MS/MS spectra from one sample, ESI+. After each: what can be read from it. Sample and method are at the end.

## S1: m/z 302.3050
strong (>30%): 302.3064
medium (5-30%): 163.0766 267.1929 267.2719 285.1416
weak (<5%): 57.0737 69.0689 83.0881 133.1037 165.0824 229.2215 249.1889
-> Best ion formula, uncertain: C18H40NO2+. This scan alone may not settle the call. Elutes at 3.3 min.

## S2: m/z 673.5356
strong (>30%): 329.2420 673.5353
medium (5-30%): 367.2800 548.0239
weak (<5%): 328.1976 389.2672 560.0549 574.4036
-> Ranked ion formulas (unconfirmed): C37H73N2O8+ (65% of fragment height). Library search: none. Elutes at 3.3 min.

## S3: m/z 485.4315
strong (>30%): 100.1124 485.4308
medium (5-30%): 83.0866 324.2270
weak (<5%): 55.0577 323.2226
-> Best ion formula, uncertain: C28H57N2O4+. Elutes at 3.3 min.
Peak formulas, by exact mass: 485.4308 precursor | 100.1124 C6H14N+ | 83.0866 C6H11+

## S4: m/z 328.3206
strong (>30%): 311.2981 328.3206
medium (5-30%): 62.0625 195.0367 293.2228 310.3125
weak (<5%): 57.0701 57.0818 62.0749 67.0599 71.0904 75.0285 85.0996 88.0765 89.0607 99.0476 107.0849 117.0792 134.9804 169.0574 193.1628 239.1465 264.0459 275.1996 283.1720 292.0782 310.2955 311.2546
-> Ion formula C20H42NO2+; adduct and structure open. Elutes at 3.4 min.

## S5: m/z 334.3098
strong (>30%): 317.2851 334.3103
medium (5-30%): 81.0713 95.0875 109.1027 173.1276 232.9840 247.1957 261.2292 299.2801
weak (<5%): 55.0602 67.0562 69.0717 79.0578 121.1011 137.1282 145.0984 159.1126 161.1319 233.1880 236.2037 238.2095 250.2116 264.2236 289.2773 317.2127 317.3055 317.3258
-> Best ion formula, uncertain: C22H40NO+. Elutes at 3.4 min.
Peak formulas, by exact mass: 334.3103 precursor | 317.2851 C22H37O+ (loss of NH3) | 161.1319 C12H17+ | 121.1011 C9H13+ | 109.1027 C8H13+ | 81.0713 C6H9+

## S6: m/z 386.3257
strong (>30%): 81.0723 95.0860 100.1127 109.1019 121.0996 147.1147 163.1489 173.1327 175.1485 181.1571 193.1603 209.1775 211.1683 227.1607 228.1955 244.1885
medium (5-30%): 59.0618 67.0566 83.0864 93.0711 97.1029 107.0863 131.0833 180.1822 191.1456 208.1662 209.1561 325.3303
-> Ranked ion formulas (unconfirmed): C22H44NO4+ (63% of fragment height). The first would be C22H43NO4 as [M+H]+. Under C22H44NO4+: main product ions: 228.1955 C13H26NO2+, 211.1683 C13H23O2+, 193.1603 C13H21O+, 175.1485 C13H19+, 173.1327 C13H17+, 163.1489 C12H19+, 109.1019 C8H13+, 107.0863 C8H11+, 100.1127 C6H14N+, 95.0860 C7H11+, 93.0711 C7H9+, 83.0864 C6H11+. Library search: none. Elutes at 3.4 min.

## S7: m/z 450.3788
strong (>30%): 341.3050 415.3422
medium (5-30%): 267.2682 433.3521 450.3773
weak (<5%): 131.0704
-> [M+NH4]+ of C24H48O6; a weak lead is 3-(2,3-Dihydroxypropoxy)-2-hydroxypropyl stearate, CCCCCCCCCCCCCCCCCC(=O)OCC(O)COCC(O)CO or something close to it. Class: Glycerolipids. Elutes at 3.4 min.
Chance of each structure for C24H48O6 [M+NH4]+: 3-(2,3-Dihydroxypropoxy)-2-hydroxypropyl stearate, CCCCCCCCCCCCCCCCCC(=O)OCC(O)COCC(O)CO, p=0.65 | CC(C)CCCCCCCCCCCCCCC(=O)OCC(O)COCC(O)CO, p=0.09 | CCCCCCCCCCCCCCCCCC(=O)OC(CO)COCC(O)CO, p=0.04 | [2-(2,3-dihydroxypropoxy)-3-hydroxypropyl] octadecanoate, CCCCCCCCCCCCCCCCCC(=O)OCC(CO)OCC(O)CO, p=0.04 | other, p=0.18
Peak formulas, by exact mass: 450.3773 precursor | 433.3521 C24H49O6+ (loss of NH3) | 415.3422 C24H47O5+ (loss of H2O + NH3) | 341.3050 C21H41O3+

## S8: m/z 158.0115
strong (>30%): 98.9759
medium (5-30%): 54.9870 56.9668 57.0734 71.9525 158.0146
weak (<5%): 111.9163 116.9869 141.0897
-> Likely inorganic or metal-containing ion. Elutes at 3.4 min.

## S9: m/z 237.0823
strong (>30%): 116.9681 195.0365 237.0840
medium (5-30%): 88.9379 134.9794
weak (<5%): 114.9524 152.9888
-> Likely calcium adduct ion: CaC8H21O3S+. Elutes at 3.4 min.

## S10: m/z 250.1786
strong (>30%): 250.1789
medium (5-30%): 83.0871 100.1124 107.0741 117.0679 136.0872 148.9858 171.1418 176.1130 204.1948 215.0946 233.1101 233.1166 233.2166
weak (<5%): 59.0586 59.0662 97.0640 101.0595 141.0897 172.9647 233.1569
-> Best ion formula, uncertain: C13H25NNaO2+. Another ion of the same compound would help confirm this. Elutes at 3.4 min.

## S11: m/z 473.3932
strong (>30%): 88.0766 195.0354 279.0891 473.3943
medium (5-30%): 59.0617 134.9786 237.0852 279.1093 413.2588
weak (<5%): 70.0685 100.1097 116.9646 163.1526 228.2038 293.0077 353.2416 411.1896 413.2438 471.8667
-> Fragments with one fitting formula: 88.0766 C4H10NO+, 59.0617 C2H7N2+. No confident formula. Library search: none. Elutes at 3.4 min.

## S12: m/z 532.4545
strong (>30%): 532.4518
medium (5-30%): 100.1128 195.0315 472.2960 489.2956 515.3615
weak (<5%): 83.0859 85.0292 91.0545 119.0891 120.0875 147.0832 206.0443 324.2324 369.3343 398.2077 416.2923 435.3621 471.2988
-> Fragments with one fitting formula: 100.1128 C6H14N+, 83.0859 C6H11+. No confident formula. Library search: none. Elutes at 3.4 min.

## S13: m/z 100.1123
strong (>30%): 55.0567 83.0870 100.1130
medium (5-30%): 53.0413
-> Ion formula C6H14N+; adduct and structure open. Elutes at 3.4 min.

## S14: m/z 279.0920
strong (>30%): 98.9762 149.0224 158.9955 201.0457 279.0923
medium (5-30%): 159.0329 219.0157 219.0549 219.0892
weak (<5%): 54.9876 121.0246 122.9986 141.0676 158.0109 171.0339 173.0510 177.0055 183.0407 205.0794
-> Ion formula C18H16OP+; adduct and structure open. Much of the strong signal is not assigned to this ion. Elutes at 3.4 min.

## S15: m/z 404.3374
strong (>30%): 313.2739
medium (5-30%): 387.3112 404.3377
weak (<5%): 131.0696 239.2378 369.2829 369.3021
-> Best ion formula, uncertain: C22H46NO5+. Elutes at 3.4 min.
Peak formulas, by exact mass: 404.3377 precursor | 387.3112 C22H43O5+ (loss of NH3) | 369.3021 C22H41O4+ (loss of H2O + NH3) | 313.2739 C19H37O3+ (loss of C3H9NO2)

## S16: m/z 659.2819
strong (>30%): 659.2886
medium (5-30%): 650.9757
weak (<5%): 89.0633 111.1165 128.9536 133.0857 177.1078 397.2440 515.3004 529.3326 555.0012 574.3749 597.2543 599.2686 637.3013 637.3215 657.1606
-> Best ion formula, uncertain: C33H50NaO8P2+. Another ion of the same compound would help confirm this. Elutes at 3.5 min.

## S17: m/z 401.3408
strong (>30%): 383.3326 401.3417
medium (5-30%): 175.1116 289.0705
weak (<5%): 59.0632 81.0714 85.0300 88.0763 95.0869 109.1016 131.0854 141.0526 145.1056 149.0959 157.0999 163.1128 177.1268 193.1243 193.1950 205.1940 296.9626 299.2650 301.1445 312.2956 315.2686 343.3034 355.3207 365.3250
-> Ion C27H45O2+, likely [M+H]+ of C27H44O2; structure open. Class: Steroids and steroid derivatives. Elutes at 3.5 min.
Chance of each structure for C27H44O2 [M+H]+: alfacalcidol, C=C1C(=CC=C2CCCC3(C)C2CCC3C(C)CCCC(C)C)CC(O)CC1O, p=0.27 | cholesta-5,7-dien-3beta,25-diol, CC(CCCC(C)(C)O)C1CCC2C3=CC=C4CC(O)CCC4(C)C3CCC21C, p=0.06 | 7-Dehydrocholesterol 5,6-oxide, CC(C)CCCC(C)C1CCC2C3=CC4OC45CC(O)CCC5(C)C3CCC21C, p=0.04 | other, p=0.63
Peak formulas, by exact mass: 401.3417 precursor | 383.3326 C27H43O+ (loss of H2O) | 315.2686 C22H35O+ (loss of C5H10O) | 177.1268 C12H17O+ | 175.1116 C12H15O+ | 131.0854 C10H11+ | 95.0869 C7H11+

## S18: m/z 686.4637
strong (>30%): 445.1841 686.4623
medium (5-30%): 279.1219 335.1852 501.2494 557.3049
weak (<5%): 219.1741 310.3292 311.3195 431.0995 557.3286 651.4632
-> Ion C40H64NO8+, likely [M+NH4]+ of C40H60O8; structure open. Elutes at 3.6 min.
Chance of each structure for C40H60O8 [M+NH4]+: CC(C)(C)c1cc(CCC(=O)OCC2(COC(=O)CCc3cc(C(C)(C)C)c(O)c(C(C)(C)C)c3)COCOC2)cc(C(C)(C)C)c1O (in silico), p=0.17 | other, p=0.83
Peak formulas, by exact mass: 686.4623 precursor | 501.2494 C28H37O8+ | 445.1841 C24H29O8+ | 335.1852 C19H27O5+ | 279.1219 C15H19O5+ | 219.1741 C15H23O+

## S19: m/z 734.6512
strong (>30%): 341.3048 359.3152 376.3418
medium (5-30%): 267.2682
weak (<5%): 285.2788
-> A weak lead: MG 18:0, C21H42O4, [2M+NH4]+. Another ion of the same compound would help confirm this. Elutes at 3.7 min.
Peak formulas, by exact mass: 376.3418 C21H46NO4+ | 359.3152 C21H43O4+ | 341.3048 C21H41O3+ | 267.2682 C18H35O+

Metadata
Organism: Mus musculus
Study design: Male mice of three strains (BKS, BL6, BTBR) with wild-type or db/+ or ob/+ genotypes were fed a control diet or a 54% lard high-fat diet for about 32 weeks. Lipidomics of sciatic nerve was used to find lipid changes linked to diet-induced peripheral neuropathy.
Run details: treatment: control diet; time: 36 weeks of age; genotype: ob/+ heterozygote; strain: BTBR; material: sciatic nerve; method: QTOF positive mode
Project: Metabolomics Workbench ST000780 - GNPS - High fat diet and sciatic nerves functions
